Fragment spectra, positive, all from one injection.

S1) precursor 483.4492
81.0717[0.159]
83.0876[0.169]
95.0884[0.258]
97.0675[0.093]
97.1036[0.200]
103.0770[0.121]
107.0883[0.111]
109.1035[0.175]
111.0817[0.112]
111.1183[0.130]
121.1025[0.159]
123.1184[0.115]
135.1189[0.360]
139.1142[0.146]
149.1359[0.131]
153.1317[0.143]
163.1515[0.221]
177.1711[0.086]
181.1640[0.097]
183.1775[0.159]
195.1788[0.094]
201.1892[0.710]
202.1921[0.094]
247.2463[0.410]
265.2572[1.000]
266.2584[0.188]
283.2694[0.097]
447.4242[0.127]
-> Fragments with one fitting formula: 123.1184 C9H15+, 121.1025 C9H13+, 111.1183 C8H15+, 111.0817 C7H11O+. Eluted at 616 s.

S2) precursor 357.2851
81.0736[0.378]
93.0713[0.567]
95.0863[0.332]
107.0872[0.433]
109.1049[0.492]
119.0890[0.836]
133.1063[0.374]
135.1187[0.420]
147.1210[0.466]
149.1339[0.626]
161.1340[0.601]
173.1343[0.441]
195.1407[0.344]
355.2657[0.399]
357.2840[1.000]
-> Ion formula probably C18H37N4O3+. The call may need more than this one scan. Some main peaks are unassigned, so the spectrum may be mixed. Eluted at 628 s.

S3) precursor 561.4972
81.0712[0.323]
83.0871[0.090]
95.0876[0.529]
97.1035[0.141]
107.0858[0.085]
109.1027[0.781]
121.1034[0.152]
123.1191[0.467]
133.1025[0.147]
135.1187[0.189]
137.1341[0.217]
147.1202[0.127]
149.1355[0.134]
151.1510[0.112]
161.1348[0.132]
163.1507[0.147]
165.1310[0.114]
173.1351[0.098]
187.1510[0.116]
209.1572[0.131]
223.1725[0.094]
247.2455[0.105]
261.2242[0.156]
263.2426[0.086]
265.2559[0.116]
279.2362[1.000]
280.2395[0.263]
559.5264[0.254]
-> Fragments with one fitting formula: 137.1341 C10H17+, 133.1025 C10H13+, 109.1027 C8H13+, 107.0858 C8H11+, 83.0871 C6H11+, 81.0712 C6H9+. Eluted at 628 s.

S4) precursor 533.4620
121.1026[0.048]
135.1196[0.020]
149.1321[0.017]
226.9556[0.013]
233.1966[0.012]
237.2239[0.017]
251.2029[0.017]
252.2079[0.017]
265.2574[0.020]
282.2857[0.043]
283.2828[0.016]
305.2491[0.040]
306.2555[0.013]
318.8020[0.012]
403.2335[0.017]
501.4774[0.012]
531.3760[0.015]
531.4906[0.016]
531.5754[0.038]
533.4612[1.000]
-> Ion formula probably C34H61O4+. A better scan would help confirm this. Eluted at 646 s.

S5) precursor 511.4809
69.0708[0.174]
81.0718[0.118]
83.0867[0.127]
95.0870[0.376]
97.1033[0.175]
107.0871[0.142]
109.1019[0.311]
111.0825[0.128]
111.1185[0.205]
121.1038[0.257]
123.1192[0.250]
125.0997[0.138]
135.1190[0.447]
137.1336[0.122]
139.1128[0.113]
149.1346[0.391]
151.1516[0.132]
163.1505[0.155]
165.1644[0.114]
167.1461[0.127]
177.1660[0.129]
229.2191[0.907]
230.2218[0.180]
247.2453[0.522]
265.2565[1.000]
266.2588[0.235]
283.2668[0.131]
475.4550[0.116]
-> Fragments with one fitting formula: 165.1644 C12H21+, 137.1336 C10H17+, 109.1019 C8H13+, 107.0871 C8H11+, 95.0870 C7H11+, 83.0867 C6H11+, 69.0708 C5H9+. Eluted at 646 s.

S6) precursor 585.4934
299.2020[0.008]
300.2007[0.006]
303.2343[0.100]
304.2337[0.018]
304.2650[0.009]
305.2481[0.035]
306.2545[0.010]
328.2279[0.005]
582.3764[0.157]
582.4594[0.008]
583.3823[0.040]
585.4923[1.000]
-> Ion formula probably C38H65O4+. Another ion of the same compound would help confirm this. Eluted at 650 s.

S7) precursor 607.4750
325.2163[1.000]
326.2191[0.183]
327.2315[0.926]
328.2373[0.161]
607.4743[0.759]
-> C38H64NaO4+; most likely C38H64O4 as [M+Na]+. No structure assigned. Estimated probability 0.90. Eluted at 651 s.
Ranked candidates for C38H64O4 [M+Na]+: CCCCCC=CCC=CCC=CCC=CCCCC(=O)OC(CC=CCCCCCCCC(=O)O)CCCCCC 0.23 | CCC=CCC=CCC=CCC=CCC=CCCCC(=O)OC(CCCCCCCCC)CCCCCCCC(=O)O 0.08 | CCC=CCC=CCC=CCC=CCC=CCCCC(=O)OC(CCCCCCCC)CCCCCCCCC(=O)O 0.05 | CCC=CCC=CCC=CCC=CCC=CCCCC(=O)OC(CCCCCCC)CCCCCCCCCC(=O)O 0.04 | CCCCCC=CCC=CCC=CCC=CCCCC(=O)OC(C=CCCCCCCCC)CCCCCCC(=O)O (in silico) 0.03 | none of these 0.57

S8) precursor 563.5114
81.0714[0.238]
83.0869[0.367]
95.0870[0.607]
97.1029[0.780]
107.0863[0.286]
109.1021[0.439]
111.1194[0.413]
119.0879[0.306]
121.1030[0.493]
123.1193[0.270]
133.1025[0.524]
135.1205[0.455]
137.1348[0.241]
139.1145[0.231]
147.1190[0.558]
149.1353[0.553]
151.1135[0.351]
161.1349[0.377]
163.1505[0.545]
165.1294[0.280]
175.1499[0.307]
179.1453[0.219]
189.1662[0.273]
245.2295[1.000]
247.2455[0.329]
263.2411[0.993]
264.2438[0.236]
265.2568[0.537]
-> Fragments with one fitting formula: 151.1135 C10H15O+, 133.1025 C10H13+, 109.1021 C8H13+, 107.0863 C8H11+, 95.0870 C7H11+, 83.0869 C6H11+, 81.0714 C6H9+. Eluted at 652 s.

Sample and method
Organism or sample type: Homo sapiens
Instrument: maXis
Preparation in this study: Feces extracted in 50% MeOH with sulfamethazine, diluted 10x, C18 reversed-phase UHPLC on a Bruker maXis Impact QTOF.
Sample metadata: clinical group: HIV infection with opioid and methamphetamine addiction; material: feces; method: C18 RP-UHPLC, Bruker maXis Impact; extract: 50% methanol; treatment: with buffer
Data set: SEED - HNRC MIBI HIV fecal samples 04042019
Tags: CMI, SEED, HIV, fecal, Human
